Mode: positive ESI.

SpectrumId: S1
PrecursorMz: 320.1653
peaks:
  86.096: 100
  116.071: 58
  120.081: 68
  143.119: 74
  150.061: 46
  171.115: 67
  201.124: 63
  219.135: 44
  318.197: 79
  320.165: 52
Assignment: Small ions: 116.071 C5H10NO2+, 86.096 C5H12N+. Often a marker: 86.096 (leucine or isoleucine immonium); isomers are possible. Formula: undetermined. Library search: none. Eluted at 145 s.

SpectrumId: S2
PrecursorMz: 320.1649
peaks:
  86.096: 100  # C5H12N+
  143.119: 54  # C7H15N2O+ (loss of C9H7NO3)
  150.060: 32
  159.114: 38  # C7H15N2O2+ (loss of C9H7NO2)
  171.115: 35  # C8H15N2O2+ (loss of C8H7NO2)
  173.129: 37  # C8H17N2O2+ (loss of C8H5NO2)
  187.109: 28  # C8H15N2O3+ (loss of C8H7NO)
  201.125: 63  # C9H17N2O3+ (loss of C7H5NO)
  318.195: 52
  320.161: 36  # precursor
Assignment: Likely formula C16H21N3O4 ([M+H]+, ion C16H22N3O4+). A better scan would help confirm this. (p = 0.76). Eluted at 143 s.
Candidates for C16H21N3O4 [M+H]+, with the chance of each: Gly-Phe-Pro, NCC(=O)NC(Cc1ccccc1)C(=O)N1CCCC1C(=O)O: 0.07 | Gly-Pro-Phe, NCC(=O)N1CCCC1C(=O)NC(Cc1ccccc1)C(=O)O: 0.07 | not listed: 0.86

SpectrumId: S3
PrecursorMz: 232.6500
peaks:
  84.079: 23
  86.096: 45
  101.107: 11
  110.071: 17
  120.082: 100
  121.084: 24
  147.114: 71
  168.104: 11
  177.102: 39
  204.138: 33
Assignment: Formula: undetermined. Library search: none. Eluted at 143 s.

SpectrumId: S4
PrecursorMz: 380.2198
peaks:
  86.097: 71  # C5H12N+
  110.072: 29  # C5H8N3+
  120.082: 77  # C8H10N+
  136.077: 100  # C8H10NO+
  143.120: 31  # C7H15N2O+
  223.157: 30  # C10H23O5+ (loss of C9H7N3)
  233.165: 24  # C14H21N2O+ (loss of C5H9NO4)
  261.160: 40  # C15H21N2O2+ (loss of C4H9NO3)
  263.140: 27  # C14H19N2O3+ (loss of C5H11NO2)
  380.222: 40  # precursor
Assignment: Best ion formula, uncertain: C19H30N3O5+. A better scan would help confirm this. (p = 0.84). Eluted at 145 s.
Candidates for C19H29N3O5 [M+H]+, with the chance of each: Leu-Phe-Thr, CC(C)CC(N)C(=O)NC(Cc1ccccc1)C(=O)NC(C(=O)O)C(C)O: 0.10 | Ile-Phe-Thr, CCC(C)C(N)C(=O)NC(Cc1ccccc1)C(=O)NC(C(=O)O)C(C)O: 0.05 | Phe-Ile-Thr, CCC(C)C(NC(=O)C(N)Cc1ccccc1)C(=O)NC(C(=O)O)C(C)O: 0.05 | Leu-Thr-Phe, CC(C)CC(N)C(=O)NC(C(=O)NC(Cc1ccccc1)C(=O)O)C(C)O: 0.03 | not listed: 0.77

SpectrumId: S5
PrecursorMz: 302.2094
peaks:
  86.096: 82  # C5H12N+
  143.119: 44  # C7H15N2O+ (loss of C7H13NO3)
  156.104: 14  # C8H14NO2+ (loss of C6H14N2O2)
  157.135: 69  # C8H17N2O+ (loss of C6H11NO3)
  159.092: 36  # C10H11N2+ (loss of C4H17NO4)
  171.115: 39  # C8H15N2O2+ (loss of C6H13NO2)
  184.098: 26  # C9H14NO3+ (loss of C5H14N2O)
  185.130: 100  # C9H17N2O2+ (loss of C5H11NO2)
  287.142: 36
  302.208: 54  # precursor
Assignment: Likely formula C14H27N3O4 ([M+H]+, ion C14H28N3O4+). (p = 0.89). Eluted at 144 s.
Candidates for C14H27N3O4 [M+H]+, with the chance of each: Ala-Ile-Val, CCC(C)C(NC(=O)C(C)N)C(=O)NC(C(=O)O)C(C)C: 0.06 | Ala-Leu-Val, CC(C)CC(NC(=O)C(C)N)C(=O)NC(C(=O)O)C(C)C: 0.04 | not listed: 0.90

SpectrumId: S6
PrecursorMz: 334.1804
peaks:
  86.096: 100  # C5H12N+
  120.081: 92  # C8H10N+
  136.076: 60  # C8H10NO+ (loss of C9H14N2O3)
  157.135: 55  # C8H17N2O+ (loss of C9H7NO3)
  173.130: 70  # C8H17N2O2+ (loss of C9H7NO2)
  185.130: 62  # C9H17N2O2+ (loss of C8H7NO2)
  201.128: 54  # C14H17O+ (loss of C3H7N3O3)
  215.141: 81  # C10H19N2O3+ (loss of C7H5NO)
  237.124: 59  # C12H17N2O3+ (loss of C5H7NO)
  334.177: 75  # precursor
Assignment: Best ion formula, uncertain: C17H24N3O4+. A better scan would help confirm this. (p = 0.66). Eluted at 144 s.
Candidates for C17H23N3O4 [M+H]+, with the chance of each: Ala-Pro-Phe, CC(N)C(=O)N1CCCC1C(=O)NC(Cc1ccccc1)C(=O)O: 0.08 | Pro-Ala-Phe, CC(NC(=O)C1CCCN1)C(=O)NC(Cc1ccccc1)C(=O)O: 0.04 | Ala-Phe-Pro, CC(N)C(=O)NC(Cc1ccccc1)C(=O)N1CCCC1C(=O)O: 0.04 | not listed: 0.84

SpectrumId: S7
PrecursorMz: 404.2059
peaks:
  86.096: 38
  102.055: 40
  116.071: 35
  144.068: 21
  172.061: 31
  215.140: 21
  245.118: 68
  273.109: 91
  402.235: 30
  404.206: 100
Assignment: Small ions: 116.071 C5H10NO2+, 102.055 C4H8NO2+, 86.096 C5H12N+. Often a marker: 86.096 (leucine or isoleucine immonium); isomers are possible. Formula: undetermined. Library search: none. Eluted at 145 s.

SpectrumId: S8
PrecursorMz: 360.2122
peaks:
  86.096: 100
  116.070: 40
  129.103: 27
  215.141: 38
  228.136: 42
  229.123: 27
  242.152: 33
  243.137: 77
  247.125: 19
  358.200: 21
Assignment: Small ions: 116.070 C5H10NO2+, 86.096 C5H12N+. Often a marker: 86.096 (leucine or isoleucine immonium); isomers are possible. Ranked ion formulas (unconfirmed): C16H30N3O6+, score 0.12. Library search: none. Eluted at 144 s.

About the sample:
Source: Mus musculus
Mass spectrometer: maXis
Study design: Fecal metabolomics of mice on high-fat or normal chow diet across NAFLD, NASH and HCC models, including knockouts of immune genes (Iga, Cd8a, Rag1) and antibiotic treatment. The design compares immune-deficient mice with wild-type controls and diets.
Material: feces
Time: 6 months
Treatment: high-fat diet
Antibiotics: none
Strain: C57Bl/6
Extract: ethanol-water (9:1)
Health: NASH, obese, no b or t cells
Method: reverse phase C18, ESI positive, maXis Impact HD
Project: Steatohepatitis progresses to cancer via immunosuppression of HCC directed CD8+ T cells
